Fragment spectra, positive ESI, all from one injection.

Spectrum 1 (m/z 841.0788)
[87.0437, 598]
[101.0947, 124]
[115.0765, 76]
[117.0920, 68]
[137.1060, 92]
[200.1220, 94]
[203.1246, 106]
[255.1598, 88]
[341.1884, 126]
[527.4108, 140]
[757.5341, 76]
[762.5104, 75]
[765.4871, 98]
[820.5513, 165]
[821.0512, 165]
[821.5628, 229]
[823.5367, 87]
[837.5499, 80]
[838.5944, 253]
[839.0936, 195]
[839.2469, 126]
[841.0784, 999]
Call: By mass alone: 87.0437 C4H7O2+. No formula scored well. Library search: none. RT = 9.2 min

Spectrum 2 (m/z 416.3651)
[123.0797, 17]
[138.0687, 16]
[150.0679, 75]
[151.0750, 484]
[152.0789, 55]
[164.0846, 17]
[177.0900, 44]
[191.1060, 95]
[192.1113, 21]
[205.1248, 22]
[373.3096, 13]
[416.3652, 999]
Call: Tentative formulas, best first: C24H51NO2P+, score 0.11. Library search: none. RT = 9.4 min

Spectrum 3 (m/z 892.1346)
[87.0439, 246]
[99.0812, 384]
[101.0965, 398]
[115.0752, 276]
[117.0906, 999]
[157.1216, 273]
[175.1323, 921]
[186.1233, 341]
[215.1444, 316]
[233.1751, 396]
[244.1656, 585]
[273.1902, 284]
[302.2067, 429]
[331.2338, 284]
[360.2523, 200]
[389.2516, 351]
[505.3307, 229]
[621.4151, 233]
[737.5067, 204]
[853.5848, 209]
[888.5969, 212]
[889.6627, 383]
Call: By mass alone: 101.0965 C6H13O+, 99.0812 C6H11O+, 87.0439 C4H7O2+. No formula scored well. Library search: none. RT = 9.3 min

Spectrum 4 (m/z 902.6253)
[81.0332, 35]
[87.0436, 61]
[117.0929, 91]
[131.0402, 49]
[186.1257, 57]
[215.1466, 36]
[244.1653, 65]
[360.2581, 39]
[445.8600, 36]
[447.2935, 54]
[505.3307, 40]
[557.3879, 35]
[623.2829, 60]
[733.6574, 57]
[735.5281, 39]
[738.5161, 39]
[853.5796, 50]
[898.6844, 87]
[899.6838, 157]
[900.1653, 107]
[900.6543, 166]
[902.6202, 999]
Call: By mass alone: 87.0436 C4H7O2+. No formula scored well. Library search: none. RT = 9.2 min

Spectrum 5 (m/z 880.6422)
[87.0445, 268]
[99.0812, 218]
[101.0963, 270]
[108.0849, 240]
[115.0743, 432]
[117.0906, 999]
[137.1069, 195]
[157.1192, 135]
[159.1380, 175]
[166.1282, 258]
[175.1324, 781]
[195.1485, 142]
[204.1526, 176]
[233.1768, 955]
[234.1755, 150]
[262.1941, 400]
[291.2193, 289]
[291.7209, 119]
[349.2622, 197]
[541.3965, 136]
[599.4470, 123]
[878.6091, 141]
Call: By mass alone: 159.1380 C9H19O2+, 137.1069 C8H13N2+, 101.0963 C6H13O+, 99.0812 C6H11O+, 87.0445 C4H7O2+. No formula scored well. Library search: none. RT = 9.3 min

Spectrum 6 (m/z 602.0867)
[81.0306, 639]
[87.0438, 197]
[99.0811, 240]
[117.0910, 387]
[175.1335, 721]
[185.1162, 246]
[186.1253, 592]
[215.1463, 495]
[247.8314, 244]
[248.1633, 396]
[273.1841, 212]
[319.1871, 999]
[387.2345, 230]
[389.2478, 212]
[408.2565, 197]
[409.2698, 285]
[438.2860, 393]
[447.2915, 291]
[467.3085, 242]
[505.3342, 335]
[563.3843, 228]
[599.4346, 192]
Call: By mass alone: 117.0910 C6H13O2+, 99.0811 C6H11O+, 87.0438 C4H7O2+. No formula scored well. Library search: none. RT = 9.3 min

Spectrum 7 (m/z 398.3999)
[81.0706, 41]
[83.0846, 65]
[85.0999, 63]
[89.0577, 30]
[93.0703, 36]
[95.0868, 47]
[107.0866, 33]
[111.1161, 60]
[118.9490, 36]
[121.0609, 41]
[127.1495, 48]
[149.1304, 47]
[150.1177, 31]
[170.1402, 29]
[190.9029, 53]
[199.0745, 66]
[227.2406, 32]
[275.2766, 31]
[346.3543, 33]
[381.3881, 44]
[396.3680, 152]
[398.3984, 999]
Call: Tentative composition C25H52NO2+. This scan alone may not settle the call. RT = 9.2 min

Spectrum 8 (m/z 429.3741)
[109.1015, 28] <C8H13+>
[121.0601, 21]
[148.1172, 31]
[149.0978, 30]
[163.1108, 47] <C11H15O+>
[165.0915, 343] <C10H13O2+>
[166.0929, 51]
[167.0682, 62]
[175.1115, 55] <C12H15O+>
[176.0844, 52]
[177.0912, 73] <C11H13O2+>
[189.0889, 37]
[191.1053, 57] <C12H15O2+>
[193.0875, 43]
[205.1218, 63] <C13H17O2+>
[219.1368, 59] <C14H19O2+>
[233.1564, 39]
[275.1929, 22]
[411.3719, 27]
[427.3061, 196]
[427.3562, 60]
[429.3738, 999] <precursor>
Call: Tentative composition C29H49O2+. Estimated probability 0.81. RT = 9.2 min

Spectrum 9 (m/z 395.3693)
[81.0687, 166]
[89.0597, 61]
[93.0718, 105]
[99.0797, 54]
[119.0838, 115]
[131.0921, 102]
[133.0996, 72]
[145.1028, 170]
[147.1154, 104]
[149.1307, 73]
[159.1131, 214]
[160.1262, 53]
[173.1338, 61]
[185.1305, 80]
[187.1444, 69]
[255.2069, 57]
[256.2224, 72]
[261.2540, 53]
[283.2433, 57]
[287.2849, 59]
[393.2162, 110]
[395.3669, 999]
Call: Tentative composition C29H47+. This scan alone may not settle the call. RT = 9.3 min

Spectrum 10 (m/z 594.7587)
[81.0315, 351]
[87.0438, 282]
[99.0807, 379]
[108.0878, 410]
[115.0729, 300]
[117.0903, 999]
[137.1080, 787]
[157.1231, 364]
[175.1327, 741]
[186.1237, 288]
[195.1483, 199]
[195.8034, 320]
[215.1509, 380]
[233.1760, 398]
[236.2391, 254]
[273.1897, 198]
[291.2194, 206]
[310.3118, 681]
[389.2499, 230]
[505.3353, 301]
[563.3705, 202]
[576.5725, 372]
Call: By mass alone: 137.1080 C8H13N2+, 99.0807 C6H11O+, 87.0438 C4H7O2+. No formula scored well. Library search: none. RT = 9.3 min

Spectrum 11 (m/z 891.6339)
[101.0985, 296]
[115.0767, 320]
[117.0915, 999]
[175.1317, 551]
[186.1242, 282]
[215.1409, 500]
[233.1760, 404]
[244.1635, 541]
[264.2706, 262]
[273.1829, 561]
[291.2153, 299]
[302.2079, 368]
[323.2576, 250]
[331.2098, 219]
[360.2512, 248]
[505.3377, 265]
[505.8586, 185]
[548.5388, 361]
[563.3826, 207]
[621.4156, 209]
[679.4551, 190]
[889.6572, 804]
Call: By mass alone: 117.0915 C6H13O2+. No formula scored well. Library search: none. RT = 9.3 min

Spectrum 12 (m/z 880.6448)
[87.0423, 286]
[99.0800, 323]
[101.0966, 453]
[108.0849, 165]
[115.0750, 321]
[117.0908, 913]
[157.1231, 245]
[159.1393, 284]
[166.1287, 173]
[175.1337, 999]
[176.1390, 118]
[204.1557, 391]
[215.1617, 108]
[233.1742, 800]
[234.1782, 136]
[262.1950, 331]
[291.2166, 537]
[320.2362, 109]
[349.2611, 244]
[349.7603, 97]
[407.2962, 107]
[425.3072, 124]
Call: By mass alone: 101.0966 C6H13O+. No formula scored well. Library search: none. RT = 9.3 min

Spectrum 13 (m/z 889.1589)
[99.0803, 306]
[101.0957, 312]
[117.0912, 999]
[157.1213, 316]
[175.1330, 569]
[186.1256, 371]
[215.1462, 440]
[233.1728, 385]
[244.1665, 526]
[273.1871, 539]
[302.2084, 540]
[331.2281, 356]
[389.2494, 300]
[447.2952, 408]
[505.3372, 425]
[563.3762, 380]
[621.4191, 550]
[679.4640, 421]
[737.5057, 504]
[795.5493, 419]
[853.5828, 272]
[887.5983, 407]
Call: By mass alone: 117.0912 C6H13O2+. No formula scored well. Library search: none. RT = 9.4 min

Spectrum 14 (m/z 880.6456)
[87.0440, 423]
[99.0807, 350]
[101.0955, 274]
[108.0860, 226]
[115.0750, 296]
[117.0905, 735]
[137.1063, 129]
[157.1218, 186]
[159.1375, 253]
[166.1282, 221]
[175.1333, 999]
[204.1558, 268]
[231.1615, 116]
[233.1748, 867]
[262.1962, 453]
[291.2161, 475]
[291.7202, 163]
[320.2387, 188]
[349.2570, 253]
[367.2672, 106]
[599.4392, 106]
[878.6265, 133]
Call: By mass alone: 137.1063 C8H13N2+, 99.0807 C6H11O+, 87.0440 C4H7O2+. No formula scored well. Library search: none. RT = 9.3 min

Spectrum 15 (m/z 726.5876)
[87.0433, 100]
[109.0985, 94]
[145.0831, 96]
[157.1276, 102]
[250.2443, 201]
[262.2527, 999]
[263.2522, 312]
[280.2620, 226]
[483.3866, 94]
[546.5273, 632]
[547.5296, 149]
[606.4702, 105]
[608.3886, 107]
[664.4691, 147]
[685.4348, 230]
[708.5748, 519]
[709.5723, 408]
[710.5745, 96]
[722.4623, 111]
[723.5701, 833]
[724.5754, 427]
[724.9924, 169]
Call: The ion is C42H80NO8+. This scan alone may not settle the call. RT = 9.3 min

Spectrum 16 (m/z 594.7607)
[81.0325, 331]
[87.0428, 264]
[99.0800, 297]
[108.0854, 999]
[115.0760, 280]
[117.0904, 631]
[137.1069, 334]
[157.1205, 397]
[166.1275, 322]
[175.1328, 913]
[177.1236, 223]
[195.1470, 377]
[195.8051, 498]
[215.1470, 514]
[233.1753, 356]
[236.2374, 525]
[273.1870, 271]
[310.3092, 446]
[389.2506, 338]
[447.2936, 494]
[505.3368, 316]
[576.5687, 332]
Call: By mass alone: 137.1069 C8H13N2+, 115.0760 C6H11O2+. No formula scored well. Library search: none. RT = 9.4 min

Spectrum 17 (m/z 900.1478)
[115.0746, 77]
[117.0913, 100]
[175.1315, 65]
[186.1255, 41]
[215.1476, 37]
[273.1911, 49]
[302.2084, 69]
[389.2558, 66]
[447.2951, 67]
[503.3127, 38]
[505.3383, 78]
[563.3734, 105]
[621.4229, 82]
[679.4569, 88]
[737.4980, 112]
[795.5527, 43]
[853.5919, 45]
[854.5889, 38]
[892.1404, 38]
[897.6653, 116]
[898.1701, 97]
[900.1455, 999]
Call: By mass alone: 117.0913 C6H13O2+. No formula scored well. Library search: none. RT = 9.3 min

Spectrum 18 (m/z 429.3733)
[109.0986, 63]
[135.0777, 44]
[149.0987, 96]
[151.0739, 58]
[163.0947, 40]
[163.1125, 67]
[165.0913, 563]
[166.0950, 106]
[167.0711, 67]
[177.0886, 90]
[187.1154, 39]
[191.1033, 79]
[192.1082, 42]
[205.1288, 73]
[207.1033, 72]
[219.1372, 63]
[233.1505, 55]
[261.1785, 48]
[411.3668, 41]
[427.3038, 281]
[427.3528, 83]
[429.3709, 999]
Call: The ion is C29H49O2+. RT = 9.2 min

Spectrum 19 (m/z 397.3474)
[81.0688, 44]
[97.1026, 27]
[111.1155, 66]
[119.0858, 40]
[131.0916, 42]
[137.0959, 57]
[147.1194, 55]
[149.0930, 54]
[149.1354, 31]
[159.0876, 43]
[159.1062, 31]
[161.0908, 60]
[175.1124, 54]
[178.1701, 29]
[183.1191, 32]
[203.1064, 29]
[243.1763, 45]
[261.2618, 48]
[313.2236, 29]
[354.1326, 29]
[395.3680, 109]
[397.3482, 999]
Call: Tentative composition C28H45O+. This scan alone may not settle the call. RT = 9.4 min

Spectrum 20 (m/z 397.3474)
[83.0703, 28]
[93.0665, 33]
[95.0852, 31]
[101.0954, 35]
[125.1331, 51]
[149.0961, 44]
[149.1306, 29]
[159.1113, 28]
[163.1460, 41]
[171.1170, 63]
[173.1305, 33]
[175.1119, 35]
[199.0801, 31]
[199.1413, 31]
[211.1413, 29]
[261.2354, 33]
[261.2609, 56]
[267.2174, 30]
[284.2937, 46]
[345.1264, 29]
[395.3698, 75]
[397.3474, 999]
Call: The ion is C28H45O+. This scan alone may not settle the call. RT = 9.4 min

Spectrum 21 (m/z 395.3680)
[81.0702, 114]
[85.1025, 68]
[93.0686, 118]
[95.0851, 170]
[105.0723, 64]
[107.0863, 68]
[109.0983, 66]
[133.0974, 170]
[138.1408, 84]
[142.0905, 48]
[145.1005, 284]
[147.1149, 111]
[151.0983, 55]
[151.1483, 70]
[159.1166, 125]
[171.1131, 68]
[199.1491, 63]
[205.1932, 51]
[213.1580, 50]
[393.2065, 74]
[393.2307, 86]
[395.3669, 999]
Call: Tentative composition C29H47+. This scan alone may not settle the call. RT = 9.3 min

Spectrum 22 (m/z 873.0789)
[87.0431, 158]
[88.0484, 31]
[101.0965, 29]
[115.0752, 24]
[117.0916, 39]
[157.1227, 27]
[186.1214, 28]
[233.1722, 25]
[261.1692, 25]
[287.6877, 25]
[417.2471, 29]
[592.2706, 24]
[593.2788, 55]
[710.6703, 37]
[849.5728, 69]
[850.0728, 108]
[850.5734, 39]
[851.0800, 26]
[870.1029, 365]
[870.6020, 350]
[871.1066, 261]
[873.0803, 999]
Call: By mass alone: 157.1227 C9H17O2+, 117.0916 C6H13O2+, 101.0965 C6H13O+, 87.0431 C4H7O2+. No formula scored well. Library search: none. RT = 9.4 min

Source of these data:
Organism: Homo sapiens
Mass spectrometer: maXis
Study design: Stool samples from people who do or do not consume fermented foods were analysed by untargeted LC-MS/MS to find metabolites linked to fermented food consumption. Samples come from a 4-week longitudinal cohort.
Material: feces
Dataset: Danone fermentation study
Accession: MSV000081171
